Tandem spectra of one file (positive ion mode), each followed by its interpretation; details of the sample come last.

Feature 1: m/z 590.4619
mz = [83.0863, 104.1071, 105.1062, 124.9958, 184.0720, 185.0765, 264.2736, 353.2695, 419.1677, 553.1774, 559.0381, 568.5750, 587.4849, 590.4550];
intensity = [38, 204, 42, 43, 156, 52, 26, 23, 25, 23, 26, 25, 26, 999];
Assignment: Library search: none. No confident formula. Low-mass fragments fit 104.1071 C5H14NO+, 83.0863 C6H11+. Possible markers: 104.1071 (choline). RT = 6.9 min

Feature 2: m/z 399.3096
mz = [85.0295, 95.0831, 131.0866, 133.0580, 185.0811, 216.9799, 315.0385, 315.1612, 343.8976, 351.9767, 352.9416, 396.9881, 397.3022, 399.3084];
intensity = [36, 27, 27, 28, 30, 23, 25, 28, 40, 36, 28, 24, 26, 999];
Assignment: Ion formula probably C21H44NaO5+. Another ion of the same compound would help confirm this. RT = 6.6 min

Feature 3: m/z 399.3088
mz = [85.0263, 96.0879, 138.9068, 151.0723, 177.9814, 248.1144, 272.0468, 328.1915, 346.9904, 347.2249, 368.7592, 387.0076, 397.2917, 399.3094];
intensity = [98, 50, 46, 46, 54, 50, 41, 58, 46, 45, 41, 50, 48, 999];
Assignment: Ion formula C21H44NaO5+; adduct and structure open. Another ion of the same compound would help confirm this. RT = 6.6 min

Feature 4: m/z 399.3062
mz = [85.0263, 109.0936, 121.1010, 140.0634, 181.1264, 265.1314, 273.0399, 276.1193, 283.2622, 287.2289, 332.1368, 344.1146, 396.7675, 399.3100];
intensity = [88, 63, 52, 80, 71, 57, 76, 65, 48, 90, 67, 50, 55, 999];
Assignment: Ion formula probably C21H44NaO5+. Another ion of the same compound would help confirm this. RT = 6.6 min

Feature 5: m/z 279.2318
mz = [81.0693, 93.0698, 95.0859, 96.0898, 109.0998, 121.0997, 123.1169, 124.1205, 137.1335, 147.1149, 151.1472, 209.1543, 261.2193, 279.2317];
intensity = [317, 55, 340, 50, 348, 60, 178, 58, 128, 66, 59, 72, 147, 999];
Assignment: Ion formula C18H31O2+; adduct and structure open. Estimated probability 1.00. RT = 6.8 min.
Peak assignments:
  m/z 81.0693 C6H9+ loss of C12H22O2
  m/z 93.0698 C7H9+ loss of C11H22O2
  m/z 95.0859 C7H11+ loss of C11H20O2
  m/z 123.1169 C9H15+ loss of C9H16O2
  m/z 137.1335 C10H17+ loss of C8H14O2
  m/z 151.1472 C11H19+ loss of C7H12O2
  m/z 209.1543 C13H21O2+ loss of C5H10
  m/z 279.2317 precursor

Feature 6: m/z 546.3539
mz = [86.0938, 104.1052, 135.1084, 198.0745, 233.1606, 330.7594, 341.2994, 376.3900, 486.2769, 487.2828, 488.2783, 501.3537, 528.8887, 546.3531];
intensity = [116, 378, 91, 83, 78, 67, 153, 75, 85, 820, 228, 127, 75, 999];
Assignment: Likely the lipid LPC 18:0 (C26H54NO7P, [M+Na]+). Estimated probability 0.76. RT = 6.9 min.
Peak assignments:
  m/z 198.0745 C7H13NNaO4+
  m/z 376.3900 C24H51NNa+ loss of C2H3O7P
  m/z 487.2828 C23H45NaO7P+ loss of C3H9N
  m/z 488.2783 C22H44NNaO7P+ loss of C4H10
  m/z 546.3531 precursor

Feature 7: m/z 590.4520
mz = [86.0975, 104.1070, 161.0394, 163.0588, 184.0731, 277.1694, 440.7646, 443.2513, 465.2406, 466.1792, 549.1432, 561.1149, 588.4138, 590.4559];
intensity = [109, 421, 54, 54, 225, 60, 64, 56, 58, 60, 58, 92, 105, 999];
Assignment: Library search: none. No confident formula. Low-mass fragments fit 104.1070 C5H14NO+, 86.0975 C5H12N+. Possible markers: 104.1070 (choline). RT = 6.6 min

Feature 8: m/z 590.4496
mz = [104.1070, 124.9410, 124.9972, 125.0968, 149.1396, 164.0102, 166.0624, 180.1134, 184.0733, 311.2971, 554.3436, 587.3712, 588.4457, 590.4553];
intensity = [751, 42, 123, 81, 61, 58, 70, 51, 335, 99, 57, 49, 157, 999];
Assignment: A weak lead: LPC O-24:2, C32H64NO6P, [M+H]+. A better scan would help confirm this. Estimated probability 0.68. RT = 6.9 min.
Peak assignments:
  m/z 104.1070 C5H14NO+
  m/z 125.0968 C8H13O+
  m/z 164.0102 C4H7NO4P+
  m/z 166.0624 C5H13NO3P+
  m/z 184.0733 C5H15NO4P+
  m/z 311.2971 C20H39O2+
  m/z 590.4553 precursor

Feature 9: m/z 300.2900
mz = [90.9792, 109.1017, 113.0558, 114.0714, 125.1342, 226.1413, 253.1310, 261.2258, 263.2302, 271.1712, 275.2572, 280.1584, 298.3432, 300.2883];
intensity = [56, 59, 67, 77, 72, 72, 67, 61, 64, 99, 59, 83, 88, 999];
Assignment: Ion formula C18H38NO2+; adduct and structure open. RT = 6.6 min

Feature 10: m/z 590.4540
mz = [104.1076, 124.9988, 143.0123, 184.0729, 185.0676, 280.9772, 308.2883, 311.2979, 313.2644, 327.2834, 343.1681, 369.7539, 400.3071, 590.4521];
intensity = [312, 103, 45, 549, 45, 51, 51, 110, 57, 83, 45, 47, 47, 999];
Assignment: A weak lead: LPC O-24:2, C32H64NO6P, [M+H]+. Estimated probability 0.56. RT = 6.6 min.
Peak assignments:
  m/z 104.1076 C5H14NO+
  m/z 124.9988 C2H6O4P+
  m/z 184.0729 C5H15NO4P+
  m/z 590.4521 precursor

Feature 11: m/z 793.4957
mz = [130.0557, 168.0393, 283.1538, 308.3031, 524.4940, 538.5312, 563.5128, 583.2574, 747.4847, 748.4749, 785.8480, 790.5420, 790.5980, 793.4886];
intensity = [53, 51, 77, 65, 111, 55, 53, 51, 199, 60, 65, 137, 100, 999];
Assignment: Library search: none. No confident formula. Neutral losses: CH3NO to 748.4749. Low-mass fragments fit 168.0393 C6H6N3O3+. RT = 6.5 min

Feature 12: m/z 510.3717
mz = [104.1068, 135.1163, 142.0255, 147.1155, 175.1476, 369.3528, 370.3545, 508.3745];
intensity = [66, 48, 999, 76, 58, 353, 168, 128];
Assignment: [M+H]+ of C29H52NO4P; probably CC(C)CCCC(C)C1CCC2C3CC=C4CC(OP(=O)(O)OCCN)CCC4(C)C3CCC12C or a near isomer. Likely class: Steroids and steroid derivatives. Estimated probability 0.75. RT = 6.7 min.
Structure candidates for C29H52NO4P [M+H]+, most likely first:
  0.29 CC(C)CCCC(C)C1CCC2C3CC=C4CC(OP(=O)(O)OCCN)CCC4(C)C3CCC12C
  0.71 none of these
Peak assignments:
  m/z 104.1068 C5H14NO+
  m/z 135.1163 C10H15+
  m/z 142.0255 C2H9NO4P+
  m/z 175.1476 C13H19+
  m/z 369.3528 C27H45+ loss of C2H8NO4P

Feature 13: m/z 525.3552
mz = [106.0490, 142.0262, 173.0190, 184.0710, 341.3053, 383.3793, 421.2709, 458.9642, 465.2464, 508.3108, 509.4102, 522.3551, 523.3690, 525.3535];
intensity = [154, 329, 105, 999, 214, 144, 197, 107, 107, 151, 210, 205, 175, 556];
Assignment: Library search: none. No confident formula. Low-mass fragments fit 106.0490 C3H8NO3+. RT = 6.7 min

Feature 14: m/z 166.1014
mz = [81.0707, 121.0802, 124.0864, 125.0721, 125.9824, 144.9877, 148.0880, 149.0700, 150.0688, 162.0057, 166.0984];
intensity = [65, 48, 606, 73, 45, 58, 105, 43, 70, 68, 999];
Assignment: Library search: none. No confident formula. RT = 6.5 min

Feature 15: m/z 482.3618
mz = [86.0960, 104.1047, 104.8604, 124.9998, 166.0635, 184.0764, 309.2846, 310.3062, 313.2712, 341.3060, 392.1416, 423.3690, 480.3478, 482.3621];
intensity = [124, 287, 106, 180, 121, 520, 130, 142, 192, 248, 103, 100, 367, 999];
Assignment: Ion formula C24H53NO6P+; adduct and structure open. A better scan would help confirm this. RT = 6.5 min

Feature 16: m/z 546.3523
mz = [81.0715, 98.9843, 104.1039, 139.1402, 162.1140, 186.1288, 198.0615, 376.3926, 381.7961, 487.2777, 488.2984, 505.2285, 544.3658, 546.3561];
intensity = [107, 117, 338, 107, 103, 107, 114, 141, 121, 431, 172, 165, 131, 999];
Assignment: A weak lead: LPC 18:0 or its isomer PC O-18:0, C26H54NO7P, [M+Na]+. RT = 6.9 min

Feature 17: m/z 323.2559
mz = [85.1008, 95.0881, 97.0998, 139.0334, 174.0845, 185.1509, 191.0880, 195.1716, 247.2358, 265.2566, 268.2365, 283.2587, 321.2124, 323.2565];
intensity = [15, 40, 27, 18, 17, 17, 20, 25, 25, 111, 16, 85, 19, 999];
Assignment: Ion formula C20H35O3+; adduct and structure open. A better scan would help confirm this. RT = 6.3 min

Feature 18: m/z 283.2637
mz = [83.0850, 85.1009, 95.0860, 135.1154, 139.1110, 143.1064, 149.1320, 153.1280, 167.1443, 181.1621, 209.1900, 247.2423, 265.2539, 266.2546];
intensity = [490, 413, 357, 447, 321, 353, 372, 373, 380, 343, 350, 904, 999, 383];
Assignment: Likely formula C18H34O2 ([M+H]+, ion C18H35O2+). Likely class: Fatty Acyls. Estimated probability 0.76. RT = 6.4 min.
Peak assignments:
  m/z 83.0850 C6H11+
  m/z 85.1009 C6H13+ loss of C12H22O2
  m/z 95.0860 C7H11+ loss of C11H24O2
  m/z 139.1110 C9H15O+ loss of C9H20O
  m/z 143.1064 C8H15O2+ loss of C10H20
  m/z 149.1320 C11H17+ loss of C7H18O2
  m/z 153.1280 C10H17O+ loss of C8H18O
  m/z 167.1443 C11H19O+ loss of C7H16O
  m/z 209.1900 C14H25O+ loss of C4H10O
  m/z 247.2423 C18H31+ loss of 2 H2O
  m/z 265.2539 C18H33O+ loss of H2O

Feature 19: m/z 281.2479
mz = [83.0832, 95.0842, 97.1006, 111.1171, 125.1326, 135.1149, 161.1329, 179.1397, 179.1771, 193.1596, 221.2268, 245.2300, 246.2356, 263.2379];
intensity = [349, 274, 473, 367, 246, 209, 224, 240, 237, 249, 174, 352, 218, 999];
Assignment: Ion formula C18H33O2+; adduct and structure open. A better scan would help confirm this. RT = 7.1 min

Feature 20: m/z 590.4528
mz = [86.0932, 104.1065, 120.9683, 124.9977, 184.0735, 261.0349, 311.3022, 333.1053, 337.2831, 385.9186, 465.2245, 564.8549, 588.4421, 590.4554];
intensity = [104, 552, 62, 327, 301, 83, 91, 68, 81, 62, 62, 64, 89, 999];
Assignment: A weak lead: LPC O-24:2, C32H64NO6P, [M+H]+. RT = 6.7 min

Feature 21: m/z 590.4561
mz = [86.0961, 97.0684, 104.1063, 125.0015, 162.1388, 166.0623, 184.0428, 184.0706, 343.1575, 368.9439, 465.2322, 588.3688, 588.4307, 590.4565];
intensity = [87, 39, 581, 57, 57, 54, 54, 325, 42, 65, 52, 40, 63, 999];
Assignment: Likely the lipid LPC O-24:2 (C32H64NO6P, [M+H]+). Estimated probability 0.74. RT = 6.9 min.
Peak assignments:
  m/z 86.0961 C5H12N+
  m/z 104.1063 C5H14NO+
  m/z 166.0623 C5H13NO3P+
  m/z 590.4565 precursor

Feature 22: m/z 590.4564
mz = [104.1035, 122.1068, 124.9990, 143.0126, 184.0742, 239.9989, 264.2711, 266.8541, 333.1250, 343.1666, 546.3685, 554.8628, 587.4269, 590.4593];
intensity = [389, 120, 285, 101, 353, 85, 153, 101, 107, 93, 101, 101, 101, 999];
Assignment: Ion formula probably C32H65NO6P+. RT = 6.6 min

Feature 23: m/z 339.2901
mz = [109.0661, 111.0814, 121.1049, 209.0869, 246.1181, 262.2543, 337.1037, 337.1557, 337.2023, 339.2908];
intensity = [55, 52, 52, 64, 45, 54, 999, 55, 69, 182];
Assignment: Ion formula C21H39O3+; adduct and structure open. A better scan would help confirm this. Some main peaks are unassigned, so the spectrum may be mixed. RT = 7.1 min

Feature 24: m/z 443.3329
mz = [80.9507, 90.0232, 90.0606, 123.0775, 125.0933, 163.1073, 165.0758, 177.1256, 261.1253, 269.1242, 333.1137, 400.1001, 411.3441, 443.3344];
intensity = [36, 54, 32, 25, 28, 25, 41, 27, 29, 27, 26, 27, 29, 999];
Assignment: Ion formula probably C23H48NaO6+. Another ion of the same compound would help confirm this. RT = 6.6 min

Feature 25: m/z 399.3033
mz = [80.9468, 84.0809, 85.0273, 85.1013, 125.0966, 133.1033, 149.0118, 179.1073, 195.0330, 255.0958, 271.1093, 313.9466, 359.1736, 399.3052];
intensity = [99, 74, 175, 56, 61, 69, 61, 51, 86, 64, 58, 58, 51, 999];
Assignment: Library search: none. No confident formula. Low-mass fragments fit 85.1013 C6H13+, 84.0809 C5H10N+. Possible markers: 84.0809 (lysine or pipecolate immonium). RT = 6.5 min

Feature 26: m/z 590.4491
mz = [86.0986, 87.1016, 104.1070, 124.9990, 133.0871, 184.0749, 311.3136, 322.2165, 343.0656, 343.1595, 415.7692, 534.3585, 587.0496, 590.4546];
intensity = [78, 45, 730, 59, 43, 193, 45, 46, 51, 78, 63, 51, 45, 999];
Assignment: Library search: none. No confident formula. Low-mass fragments fit 104.1070 C5H14NO+. Possible markers: 104.1070 (choline). RT = 6.7 min

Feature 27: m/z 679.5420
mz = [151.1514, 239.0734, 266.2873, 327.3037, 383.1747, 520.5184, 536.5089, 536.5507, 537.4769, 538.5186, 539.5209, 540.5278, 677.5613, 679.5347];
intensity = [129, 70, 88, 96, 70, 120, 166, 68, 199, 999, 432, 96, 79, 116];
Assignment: Likely the lipid PE-Cer 34:0;O3 (C36H75N2O7P, [M+H]+). A better scan would help confirm this. Estimated probability 0.78. RT = 6.6 min.
Peak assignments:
  m/z 327.3037 C24H39+
  m/z 538.5186 C34H68NO3+ loss of C2H8NO4P
  m/z 679.5347 precursor

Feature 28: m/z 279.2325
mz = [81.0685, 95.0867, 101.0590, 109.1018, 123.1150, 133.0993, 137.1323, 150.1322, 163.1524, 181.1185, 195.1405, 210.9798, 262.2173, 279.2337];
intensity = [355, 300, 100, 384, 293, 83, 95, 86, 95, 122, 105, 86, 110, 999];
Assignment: Ion formula C18H31O2+; adduct and structure open. RT = 6.8 min

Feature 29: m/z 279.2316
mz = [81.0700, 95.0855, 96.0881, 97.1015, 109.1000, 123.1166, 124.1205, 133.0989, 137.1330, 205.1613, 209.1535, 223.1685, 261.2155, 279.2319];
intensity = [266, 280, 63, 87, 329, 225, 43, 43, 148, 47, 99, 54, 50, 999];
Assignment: Likely the lipid FA 18:3 (C18H30O2, [M+H]+). Estimated probability 0.79. RT = 6.8 min.
Peak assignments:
  m/z 81.0700 C6H9+ loss of C12H22O2
  m/z 95.0855 C7H11+ loss of C11H20O2
  m/z 97.1015 C7H13+ loss of C11H18O2
  m/z 109.1000 C8H13+ loss of C10H18O2
  m/z 123.1166 C9H15+ loss of C9H16O2
  m/z 137.1330 C10H17+ loss of C8H14O2
  m/z 209.1535 C13H21O2+ loss of C5H10
  m/z 223.1685 C14H23O2+ loss of C4H8
  m/z 279.2319 precursor

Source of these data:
Sample origin: Homo sapiens
Instrument: impact
Extract: ethanol-water (9:1)
Material: feces
Clinical group: healthy
Time: day 6
Method: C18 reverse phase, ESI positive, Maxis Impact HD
Dataset: Malawi Legume Study
